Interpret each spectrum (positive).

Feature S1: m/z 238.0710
192.0662, 100% [C10H10NO3+ (CH2O2 lost)]
193.0698, 34%
164.0387, 13%
151.0428, 9%
178.0467, 7%
219.0299, 5%
175.0410, 5% [C10H7O3+ (CH5NO2 lost)]
166.0484, 5%
137.0631, 5%
149.0258, 4%
-> Ion C11H12NO5+, likely [M+H]+ of C11H11NO5; structure open. This scan alone may not settle the call. Elutes at 2.3 min.

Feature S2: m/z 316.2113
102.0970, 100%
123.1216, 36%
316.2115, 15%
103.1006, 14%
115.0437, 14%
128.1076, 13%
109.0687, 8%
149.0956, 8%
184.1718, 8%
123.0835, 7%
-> Best ion formula, uncertain: C16H30NO5+. This scan alone may not settle the call. Some main peaks are unassigned, so the spectrum may be mixed. Elutes at 2.3 min.

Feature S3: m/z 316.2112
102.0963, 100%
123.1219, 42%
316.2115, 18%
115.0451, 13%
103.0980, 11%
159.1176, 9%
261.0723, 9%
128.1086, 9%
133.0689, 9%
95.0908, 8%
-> Best ion formula, uncertain: C16H30NO5+. This scan alone may not settle the call. Some main peaks are unassigned, so the spectrum may be mixed. Elutes at 2.3 min.

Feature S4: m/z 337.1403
249.1253, 100% [C13H17N2O3+ (C3H4O3 lost)]
231.1129, 59% [C13H15N2O2+]
166.0528, 41% [C11H6N2+•]
126.0967, 26%
250.1286, 22%
178.0511, 18% [C9H8NO3+]
335.1424, 18%
295.1330, 15%
291.1346, 14% [C15H19N2O4+ (CH2O2 lost)]
204.1049, 14%
-> Ion C16H21N2O6+, likely [M+H]+ of C16H20N2O6; structure open. Likely class: Carboxylic acids and derivatives. Elutes at 2.5 min.

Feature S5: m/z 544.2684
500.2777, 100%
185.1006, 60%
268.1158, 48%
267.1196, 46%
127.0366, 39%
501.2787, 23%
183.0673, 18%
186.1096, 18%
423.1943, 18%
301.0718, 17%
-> Ranked ion formulas (unconfirmed): C25H42N3O8S+, score 0.10. Elutes at 2.5 min.

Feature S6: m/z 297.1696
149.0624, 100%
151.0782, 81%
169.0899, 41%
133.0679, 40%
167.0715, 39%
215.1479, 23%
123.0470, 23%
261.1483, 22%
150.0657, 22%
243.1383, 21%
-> Losses from the precursor: 3 H2O to 243.1383. Elutes at 2.6 min.

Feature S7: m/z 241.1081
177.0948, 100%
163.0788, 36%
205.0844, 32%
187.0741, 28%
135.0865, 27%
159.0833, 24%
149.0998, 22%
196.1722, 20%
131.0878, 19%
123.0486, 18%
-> Best ion formula, uncertain: C12H17O5+. This scan alone may not settle the call. Some main peaks are unassigned, so the spectrum may be mixed. Elutes at 2.6 min.

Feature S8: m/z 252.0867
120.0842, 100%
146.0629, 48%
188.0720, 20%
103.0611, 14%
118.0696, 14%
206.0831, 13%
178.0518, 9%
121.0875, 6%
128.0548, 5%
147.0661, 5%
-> Best ion formula, uncertain: C12H14NO5+. This scan alone may not settle the call. Some main peaks are unassigned, so the spectrum may be mixed. Elutes at 2.7 min.

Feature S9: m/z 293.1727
293.1756, 100% [precursor]
275.1637, 16% [C15H24NaO3+ (H2O lost)]
215.0382, 4%
202.1102, 4%
276.1700, 3%
123.1164, 2% [C9H15+]
135.1217, 2%
102.1007, 2%
175.0855, 2%
111.0870, 2%
-> Ion C15H26NaO4+, likely [M+Na]+ of C15H26O4; structure open. This scan alone may not settle the call. Elutes at 2.8 min.

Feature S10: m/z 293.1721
293.1720, 100% [precursor]
275.1613, 23% [C15H24NaO3+ (H2O lost)]
276.1641, 6%
202.1147, 4%
215.0368, 3%
147.0484, 2%
203.1110, 2%
121.0684, 2%
145.0514, 2% [C6H9O4+]
177.0535, 2% [C8H10NaO3+]
-> Best ion formula, uncertain: C15H26NaO4+. Elutes at 2.8 min.

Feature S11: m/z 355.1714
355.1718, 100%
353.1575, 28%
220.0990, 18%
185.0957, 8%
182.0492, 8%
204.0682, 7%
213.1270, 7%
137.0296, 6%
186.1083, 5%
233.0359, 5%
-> Not annotated. Elutes at 2.8 min.

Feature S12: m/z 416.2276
202.1091, 100% [C9H16NO4+]
258.0866, 49%
216.1232, 37% [C10H18NO4+]
145.0538, 29% [C9H7NO+•]
228.1204, 15%
159.0663, 14% [C7H11O4+]
416.2252, 12%
121.0693, 9%
203.1166, 8%
185.0997, 8%
-> Ion C20H34NO8+, likely [M+H]+ of C20H33NO8; structure open. This scan alone may not settle the call. Elutes at 2.9 min.
Ranked candidates for C20H33NO8 [M+H]+: 0.16 COC(=O)CCC(=O)OCCN1C(C)(C)CC(OC(=O)CCC(=O)O)CC1(C)C (in silico) | 0.84 none of these

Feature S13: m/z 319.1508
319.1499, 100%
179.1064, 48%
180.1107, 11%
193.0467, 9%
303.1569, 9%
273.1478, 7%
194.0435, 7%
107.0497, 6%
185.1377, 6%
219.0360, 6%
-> Losses from the precursor: CH2O2 to 273.1478. Ranked ion formulas (unconfirmed): C13H23N2O7+, score 0.17. Elutes at 3.0 min.

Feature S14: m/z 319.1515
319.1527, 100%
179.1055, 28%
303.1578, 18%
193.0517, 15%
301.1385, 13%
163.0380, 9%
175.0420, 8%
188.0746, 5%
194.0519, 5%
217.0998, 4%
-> Best ion formula, uncertain: C16H24NaO5+. Elutes at 3.0 min.

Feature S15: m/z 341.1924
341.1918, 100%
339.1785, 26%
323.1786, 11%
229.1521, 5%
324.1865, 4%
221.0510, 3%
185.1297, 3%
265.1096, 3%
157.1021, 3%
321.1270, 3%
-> Small ions: 157.1021 C12H13+. Elutes at 3.0 min.

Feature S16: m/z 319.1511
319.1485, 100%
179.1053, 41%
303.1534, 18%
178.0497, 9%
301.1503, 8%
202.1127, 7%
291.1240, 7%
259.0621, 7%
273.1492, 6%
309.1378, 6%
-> Losses from the precursor: CH2O2 to 273.1492. Elutes at 3.0 min.

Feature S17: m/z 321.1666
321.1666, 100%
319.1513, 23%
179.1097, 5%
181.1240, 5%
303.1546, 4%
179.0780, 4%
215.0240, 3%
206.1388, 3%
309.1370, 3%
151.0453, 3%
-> Best ion formula, uncertain: C16H26NaO5+. This ion alone may not settle the call. Elutes at 3.0 min.

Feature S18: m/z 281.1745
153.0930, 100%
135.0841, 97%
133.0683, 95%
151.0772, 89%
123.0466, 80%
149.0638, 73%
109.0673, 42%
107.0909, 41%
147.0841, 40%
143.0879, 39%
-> Composition C16H25O4+; not identified further. Some main peaks are unassigned, so the spectrum may be mixed. Elutes at 3.0 min.

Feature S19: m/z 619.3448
321.1664, 100% [C25H21+]
319.1508, 39% [C25H19+]
322.1696, 18%
540.0056, 17%
320.1544, 7%
477.9877, 6%
558.0170, 5%
323.1783, 4%
475.9916, 4%
393.9701, 3%
-> Best ion formula, uncertain: C32H52NaO10+. Elutes at 3.0 min.

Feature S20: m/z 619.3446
321.1666, 100%
540.0057, 25%
322.1695, 18%
319.1511, 14%
477.9902, 9%
558.0176, 8%
475.9916, 6%
393.9708, 5%
455.9894, 4%
303.1560, 4% [C16H24NaO4+]
-> Best ion formula, uncertain: C32H52NaO10+. Elutes at 3.1 min.

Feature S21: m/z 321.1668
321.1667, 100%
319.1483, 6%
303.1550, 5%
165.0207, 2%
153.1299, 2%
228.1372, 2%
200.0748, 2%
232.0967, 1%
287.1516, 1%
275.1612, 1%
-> Best ion formula, uncertain: C16H26NaO5+. This ion alone may not settle the call. Elutes at 3.1 min.

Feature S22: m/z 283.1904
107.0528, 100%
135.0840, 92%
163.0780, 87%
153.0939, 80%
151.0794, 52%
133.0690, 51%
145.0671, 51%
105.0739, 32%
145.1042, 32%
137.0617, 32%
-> Composition C16H27O4+; not identified further. Some main peaks are unassigned, so the spectrum may be mixed. Elutes at 3.1 min.

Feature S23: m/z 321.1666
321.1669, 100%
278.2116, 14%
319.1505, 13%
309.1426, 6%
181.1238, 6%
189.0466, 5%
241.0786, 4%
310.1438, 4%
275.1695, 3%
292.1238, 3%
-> Best ion formula, uncertain: C16H26NaO5+. This ion alone may not settle the call. Elutes at 3.1 min.

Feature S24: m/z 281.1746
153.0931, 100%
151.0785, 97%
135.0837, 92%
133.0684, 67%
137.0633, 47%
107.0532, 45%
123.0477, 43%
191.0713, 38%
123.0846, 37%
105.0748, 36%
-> Composition C16H25O4+; not identified further. Some main peaks are unassigned, so the spectrum may be mixed. Elutes at 3.2 min.

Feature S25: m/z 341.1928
341.1924, 100% [precursor]
323.1832, 16% [C16H28NaO5+ (H2O lost)]
339.1778, 6%
324.1871, 3%
165.0544, 2%
321.1602, 1%
263.1644, 1%
227.0609, 1%
153.0907, 1%
215.0699, 1%
-> Ion C16H30NaO6+, likely [M+Na]+ of C16H30O6; structure open. Elutes at 3.3 min.

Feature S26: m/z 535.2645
403.2219, 100%
404.2101, 52% [C22H30NO6+]
386.1964, 26% [C22H28NO5+]
405.2149, 10%
385.2122, 7% [C22H29N2O4+]
368.1846, 7%
387.1982, 5%
357.2154, 5% [C15H33O9+]
261.0873, 4% [C13H13N2O4+]
367.2004, 3%
-> Best ion formula, uncertain: C27H39N2O9+. Elutes at 3.3 min.

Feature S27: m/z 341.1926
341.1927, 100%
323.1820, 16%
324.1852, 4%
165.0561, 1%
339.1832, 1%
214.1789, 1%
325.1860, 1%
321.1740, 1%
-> Ranked ion formulas (unconfirmed): C13H29N2O8+, score 0.15. Elutes at 3.3 min.

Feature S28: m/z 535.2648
403.2213, 100% [C19H33NO8+•]
404.2113, 71%
386.1958, 35%
405.2108, 15% [C26H29O4+]
385.2116, 11%
368.1844, 8%
387.1989, 7%
357.2144, 7% [C15H33O9+]
367.2026, 7% [C22H27N2O3+]
261.0882, 6% [C13H13N2O4+]
-> Best ion formula, uncertain: C27H39N2O9+. Elutes at 3.3 min.

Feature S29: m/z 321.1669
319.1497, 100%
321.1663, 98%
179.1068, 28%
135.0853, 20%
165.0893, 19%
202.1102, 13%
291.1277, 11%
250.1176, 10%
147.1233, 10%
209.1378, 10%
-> Not annotated. Elutes at 3.4 min.

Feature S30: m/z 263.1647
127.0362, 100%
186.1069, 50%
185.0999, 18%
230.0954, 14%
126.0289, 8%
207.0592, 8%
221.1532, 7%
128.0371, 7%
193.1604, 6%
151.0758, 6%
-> Best ion formula, uncertain: C16H23O3+. This scan alone may not settle the call. Some main peaks are unassigned, so the spectrum may be mixed. Elutes at 3.4 min.

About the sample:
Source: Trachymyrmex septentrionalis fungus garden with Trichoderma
Mass spectrometer: impact
This injection: material: fungus garden; extract: dichloromethane-methanol 2:1
Title: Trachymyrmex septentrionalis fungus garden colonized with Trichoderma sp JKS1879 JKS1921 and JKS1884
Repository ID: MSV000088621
